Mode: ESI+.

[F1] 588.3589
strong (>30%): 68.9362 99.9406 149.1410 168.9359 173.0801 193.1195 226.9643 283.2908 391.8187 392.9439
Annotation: Tentative composition C26H54NO13+. Observed at 282 s.

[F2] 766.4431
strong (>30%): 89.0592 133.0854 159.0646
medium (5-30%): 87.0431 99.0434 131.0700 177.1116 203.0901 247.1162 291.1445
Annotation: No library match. Formula: undetermined. By mass alone: 159.0646 C7H11O4+, 133.0854 C6H13O3+, 131.0700 C6H11O3+, 99.0434 C5H7O2+, 89.0592 C4H9O2+. Often a marker: 133.0854 (polyethylene glycol unit), 89.0592 (polyethylene glycol unit); isomers are possible. Observed at 301 s.

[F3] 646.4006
strong (>30%): 89.0592 [C4H9O2+] 133.0854 [C6H13O3+] 187.0958 [C9H15O4+] 201.1116 [C10H17O4+] 215.1272 [C11H19O4+]
medium (5-30%): 169.0854 [C9H13O3+] 231.1222 [C11H19O5+] 245.1380 [C12H21O5+] 275.1478 [C13H23O6+] 289.1637 [C14H25O6+]
Annotation: Tentative composition C29H60NO14+. Another ion of the same compound would help confirm this. (p = 0.59). Observed at 314 s.

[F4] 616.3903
strong (>30%): 201.1117 [C10H17O4+] 215.1272 [C11H19O4+]
medium (5-30%): 89.0593 [C4H9O2+] 133.0855 [C6H13O3+] 145.0853 [C7H13O3+] 245.1377 [C12H21O5+] 259.1533 [C13H23O5+] 289.1644 303.1787 [C15H27O6+]
weak (<5%): 101.0592 [C5H9O2+]
Annotation: Tentative composition C28H58NO13+. The call may need more than this one scan. (p = 0.51). Observed at 334 s.

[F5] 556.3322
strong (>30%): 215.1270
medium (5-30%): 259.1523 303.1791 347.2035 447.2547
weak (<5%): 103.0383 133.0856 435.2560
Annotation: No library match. Ranked ion formulas (unconfirmed): C25H50NO12+ (75% of fragment height). Top candidate: [M+NH4]+ of C25H46O12. Assuming C25H50NO12+: assigned ions: 347.2035 C17H31O7+, 303.1791 C15H27O6+, 259.1523 C13H23O5+, 215.1270 C11H19O4+, 103.0383 C4H7O3+. Observed at 354 s.

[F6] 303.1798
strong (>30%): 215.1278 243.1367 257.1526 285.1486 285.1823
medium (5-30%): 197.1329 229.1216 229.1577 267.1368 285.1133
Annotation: The ion is C15H27O6+. This scan alone may not settle the call. Observed at 408 s.

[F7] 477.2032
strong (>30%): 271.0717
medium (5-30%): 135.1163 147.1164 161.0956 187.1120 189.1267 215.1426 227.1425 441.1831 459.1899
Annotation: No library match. Formula: undetermined. Mass differences fit H2O to 459.1899. By mass alone: 147.1164 C11H15+, 135.1163 C10H15+. Observed at 468 s.

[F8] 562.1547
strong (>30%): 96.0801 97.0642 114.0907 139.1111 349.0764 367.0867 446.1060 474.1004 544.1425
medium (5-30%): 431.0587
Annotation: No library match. Formula: undetermined. Mass differences fit H2O to 544.1425. By mass alone: 139.1111 C9H15O+, 114.0907 C6H12NO+, 97.0642 C6H9O+, 96.0801 C6H10N+. Observed at 495 s.

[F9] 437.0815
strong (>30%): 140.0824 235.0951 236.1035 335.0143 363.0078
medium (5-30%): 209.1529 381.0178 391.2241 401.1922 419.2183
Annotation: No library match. Ranked ion formulas (unconfirmed): C14H23NaO12P+ (69% of fragment height). Mass differences fit C4H8 to 381.0178. Observed at 532 s.

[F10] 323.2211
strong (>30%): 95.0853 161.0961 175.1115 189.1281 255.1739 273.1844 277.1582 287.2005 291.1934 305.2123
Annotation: The ion is C19H31O4+. Observed at 538 s.

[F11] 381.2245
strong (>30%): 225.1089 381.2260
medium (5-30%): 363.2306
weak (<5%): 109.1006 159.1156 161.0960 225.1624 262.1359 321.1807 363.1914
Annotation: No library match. Ranked ion formulas (unconfirmed): C19H34NaO6+ (59% of fragment height). Observed at 572 s.

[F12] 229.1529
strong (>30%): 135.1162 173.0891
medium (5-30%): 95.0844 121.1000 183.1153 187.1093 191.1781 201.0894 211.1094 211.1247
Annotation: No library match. Formula: undetermined. Mass differences fit C4H8 to 173.0891. By mass alone: 121.1000 C9H13+. Observed at 609 s.

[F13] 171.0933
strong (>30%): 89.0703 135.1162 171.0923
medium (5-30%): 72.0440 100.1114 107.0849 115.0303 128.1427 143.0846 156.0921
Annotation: The ion is C10H16Cl+. This scan alone may not settle the call. Observed at 652 s.

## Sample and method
Source given for the study: environmental samples
Mass spectrometer: LTQ Orbitrap Elite
Study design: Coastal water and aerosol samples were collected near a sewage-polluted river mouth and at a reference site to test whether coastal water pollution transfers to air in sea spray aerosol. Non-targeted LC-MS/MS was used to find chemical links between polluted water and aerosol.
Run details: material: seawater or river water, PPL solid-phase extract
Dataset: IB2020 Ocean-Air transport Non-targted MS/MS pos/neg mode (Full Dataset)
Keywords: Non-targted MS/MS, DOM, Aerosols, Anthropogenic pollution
